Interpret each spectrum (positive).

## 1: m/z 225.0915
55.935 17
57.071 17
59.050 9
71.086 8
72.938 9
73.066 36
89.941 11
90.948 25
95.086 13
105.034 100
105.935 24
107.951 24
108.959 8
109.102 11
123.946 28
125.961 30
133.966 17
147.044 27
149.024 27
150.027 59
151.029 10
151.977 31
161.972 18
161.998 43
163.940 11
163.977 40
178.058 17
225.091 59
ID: Ion C15H13O2+, likely [M+H]+ of C15H12O2; structure open. Some main peaks are unassigned, so the spectrum may be mixed. Retention 1.9 min.

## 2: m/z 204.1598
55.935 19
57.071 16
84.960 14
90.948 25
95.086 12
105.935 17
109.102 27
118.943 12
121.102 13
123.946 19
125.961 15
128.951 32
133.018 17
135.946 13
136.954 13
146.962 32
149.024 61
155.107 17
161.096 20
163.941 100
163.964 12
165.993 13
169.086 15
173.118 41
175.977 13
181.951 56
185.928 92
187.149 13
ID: Ion C10H22NO3+, likely [M+NH4]+ of C10H18O3; structure open. Some main peaks are unassigned, so the spectrum may be mixed. Retention 1.9 min.

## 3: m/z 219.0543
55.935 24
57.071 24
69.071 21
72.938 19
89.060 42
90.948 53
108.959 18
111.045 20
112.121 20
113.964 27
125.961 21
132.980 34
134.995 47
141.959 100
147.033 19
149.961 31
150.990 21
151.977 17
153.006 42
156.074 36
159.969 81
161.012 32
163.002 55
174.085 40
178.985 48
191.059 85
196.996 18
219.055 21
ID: Likely metal adduct ion. Retention 1.9 min.

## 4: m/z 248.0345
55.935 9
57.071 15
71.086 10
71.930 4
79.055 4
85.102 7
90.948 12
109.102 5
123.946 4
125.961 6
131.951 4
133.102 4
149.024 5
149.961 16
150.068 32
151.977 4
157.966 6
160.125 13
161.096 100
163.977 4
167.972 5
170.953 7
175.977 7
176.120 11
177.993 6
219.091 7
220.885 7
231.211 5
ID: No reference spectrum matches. No formula scored well. Low-mass fragments fit 57.071 C4H9+. Retention 1.9 min.

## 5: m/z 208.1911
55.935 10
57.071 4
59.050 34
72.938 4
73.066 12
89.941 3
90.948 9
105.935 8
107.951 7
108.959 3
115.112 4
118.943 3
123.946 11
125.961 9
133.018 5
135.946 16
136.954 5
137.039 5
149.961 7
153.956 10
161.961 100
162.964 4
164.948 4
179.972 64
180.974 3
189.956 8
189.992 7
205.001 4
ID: Ion C10H26NO3+, likely [M+NH4]+ of C10H22O3; structure open. Some main peaks are unassigned, so the spectrum may be mixed. Retention 1.9 min.

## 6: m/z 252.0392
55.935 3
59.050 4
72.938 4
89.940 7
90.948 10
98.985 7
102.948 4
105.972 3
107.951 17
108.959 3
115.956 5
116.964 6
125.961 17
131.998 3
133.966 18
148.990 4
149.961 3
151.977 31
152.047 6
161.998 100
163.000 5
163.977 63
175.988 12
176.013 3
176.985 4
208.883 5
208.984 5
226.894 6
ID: Likely inorganic or metal-containing ion. Retention 1.9 min.

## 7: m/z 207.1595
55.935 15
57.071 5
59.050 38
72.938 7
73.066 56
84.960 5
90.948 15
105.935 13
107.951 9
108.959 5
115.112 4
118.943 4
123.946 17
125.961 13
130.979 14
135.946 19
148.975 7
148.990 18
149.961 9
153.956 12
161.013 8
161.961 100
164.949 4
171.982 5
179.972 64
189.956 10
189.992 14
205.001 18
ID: Ion C10H23O4+, likely [M+H]+ of C10H22O4; structure open. Some main peaks are unassigned, so the spectrum may be mixed. Retention 1.9 min.

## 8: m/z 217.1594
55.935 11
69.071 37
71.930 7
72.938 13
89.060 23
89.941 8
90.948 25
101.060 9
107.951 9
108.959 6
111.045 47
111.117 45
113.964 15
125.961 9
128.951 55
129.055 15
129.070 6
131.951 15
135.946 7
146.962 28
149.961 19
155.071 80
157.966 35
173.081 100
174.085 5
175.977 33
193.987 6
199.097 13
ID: Best ion formula, uncertain: C15H21O+. Some main peaks are unassigned, so the spectrum may be mixed. Retention 2.0 min.

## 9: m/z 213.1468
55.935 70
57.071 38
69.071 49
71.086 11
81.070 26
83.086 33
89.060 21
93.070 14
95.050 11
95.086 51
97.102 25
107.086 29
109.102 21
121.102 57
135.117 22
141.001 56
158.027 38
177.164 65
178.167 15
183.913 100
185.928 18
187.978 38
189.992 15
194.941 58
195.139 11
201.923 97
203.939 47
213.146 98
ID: Best ion formula, uncertain: C10H22NaO3+. This ion alone may not settle the call. Some main peaks are unassigned, so the spectrum may be mixed. Retention 1.9 min.

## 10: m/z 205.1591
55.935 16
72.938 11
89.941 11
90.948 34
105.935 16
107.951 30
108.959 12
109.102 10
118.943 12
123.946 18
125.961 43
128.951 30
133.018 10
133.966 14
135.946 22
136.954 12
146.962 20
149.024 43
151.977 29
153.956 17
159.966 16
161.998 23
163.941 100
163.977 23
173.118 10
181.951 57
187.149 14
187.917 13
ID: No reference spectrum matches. No formula scored well. Neutral losses: H2O to 187.149. Low-mass fragments fit 109.102 C8H13+. Retention 1.9 min.

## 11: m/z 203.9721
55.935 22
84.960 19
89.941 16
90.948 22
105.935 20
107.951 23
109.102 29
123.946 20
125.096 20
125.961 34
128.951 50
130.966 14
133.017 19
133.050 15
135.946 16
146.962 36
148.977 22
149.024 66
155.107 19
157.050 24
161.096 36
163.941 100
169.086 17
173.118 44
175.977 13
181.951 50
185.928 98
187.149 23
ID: Likely iron adduct ion: FeC5H8O5+. Retention 1.9 min.

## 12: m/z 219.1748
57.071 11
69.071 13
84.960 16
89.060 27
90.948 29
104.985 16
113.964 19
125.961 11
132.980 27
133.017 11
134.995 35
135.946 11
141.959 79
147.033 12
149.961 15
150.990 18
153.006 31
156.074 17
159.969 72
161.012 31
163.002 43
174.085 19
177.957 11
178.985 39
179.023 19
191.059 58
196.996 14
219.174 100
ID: Best ion formula, uncertain: C15H23O+. This spectrum alone may not be enough to confirm it. Some main peaks are unassigned, so the spectrum may be mixed. Retention 1.9 min.

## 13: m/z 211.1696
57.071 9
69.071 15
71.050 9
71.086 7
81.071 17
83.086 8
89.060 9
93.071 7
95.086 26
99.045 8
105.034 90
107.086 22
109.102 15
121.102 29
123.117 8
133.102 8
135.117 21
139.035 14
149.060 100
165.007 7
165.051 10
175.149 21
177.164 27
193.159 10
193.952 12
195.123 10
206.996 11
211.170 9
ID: Ion C13H23O2+, likely [M+H]+ of C13H22O2; structure open. Retention 1.9 min.

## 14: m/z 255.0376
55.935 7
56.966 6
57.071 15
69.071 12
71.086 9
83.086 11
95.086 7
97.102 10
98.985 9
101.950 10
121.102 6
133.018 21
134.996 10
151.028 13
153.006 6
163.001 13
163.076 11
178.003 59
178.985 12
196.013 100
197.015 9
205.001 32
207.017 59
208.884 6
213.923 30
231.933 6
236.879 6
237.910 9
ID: Likely metal adduct ion. Retention 1.9 min.

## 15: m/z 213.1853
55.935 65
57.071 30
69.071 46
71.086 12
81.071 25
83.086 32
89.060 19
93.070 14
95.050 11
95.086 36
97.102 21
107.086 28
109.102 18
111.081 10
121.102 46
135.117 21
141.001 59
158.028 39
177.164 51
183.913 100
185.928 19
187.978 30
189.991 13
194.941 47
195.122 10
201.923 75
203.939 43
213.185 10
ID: Ion C13H25O2+, likely [M+H]+ of C13H24O2; structure open. Some main peaks are unassigned, so the spectrum may be mixed. Retention 1.9 min.

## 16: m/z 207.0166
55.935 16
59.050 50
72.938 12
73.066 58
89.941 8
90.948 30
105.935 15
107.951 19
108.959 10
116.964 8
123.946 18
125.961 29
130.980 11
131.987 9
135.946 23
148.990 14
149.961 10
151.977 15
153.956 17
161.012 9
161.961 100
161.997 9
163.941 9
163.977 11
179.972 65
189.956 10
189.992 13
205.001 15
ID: Likely inorganic or metal-containing ion. Retention 1.9 min.

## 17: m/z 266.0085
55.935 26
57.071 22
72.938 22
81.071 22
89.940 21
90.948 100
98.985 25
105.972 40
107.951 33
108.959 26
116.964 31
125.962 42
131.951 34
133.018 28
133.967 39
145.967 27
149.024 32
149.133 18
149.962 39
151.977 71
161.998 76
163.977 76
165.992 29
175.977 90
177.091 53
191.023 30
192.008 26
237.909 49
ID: Likely inorganic or metal-containing ion. Retention 1.9 min.

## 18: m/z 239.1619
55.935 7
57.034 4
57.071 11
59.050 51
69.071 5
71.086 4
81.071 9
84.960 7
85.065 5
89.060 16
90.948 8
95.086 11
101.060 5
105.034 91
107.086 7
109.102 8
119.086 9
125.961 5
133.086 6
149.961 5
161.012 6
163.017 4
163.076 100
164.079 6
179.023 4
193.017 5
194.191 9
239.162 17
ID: Best ion formula, uncertain: C12H24NaO3+. This spectrum alone may not be enough to confirm it. Retention 1.9 min.

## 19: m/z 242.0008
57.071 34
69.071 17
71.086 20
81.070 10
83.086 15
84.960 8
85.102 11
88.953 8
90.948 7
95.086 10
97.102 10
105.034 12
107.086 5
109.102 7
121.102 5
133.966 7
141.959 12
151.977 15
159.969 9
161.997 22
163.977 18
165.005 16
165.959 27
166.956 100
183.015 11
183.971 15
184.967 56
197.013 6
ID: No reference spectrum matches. No formula scored well. Retention 1.9 min.

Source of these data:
Source given for the study: environmental samples
This injection: material: fracking fluid; method: amino acid targeted analysis
Data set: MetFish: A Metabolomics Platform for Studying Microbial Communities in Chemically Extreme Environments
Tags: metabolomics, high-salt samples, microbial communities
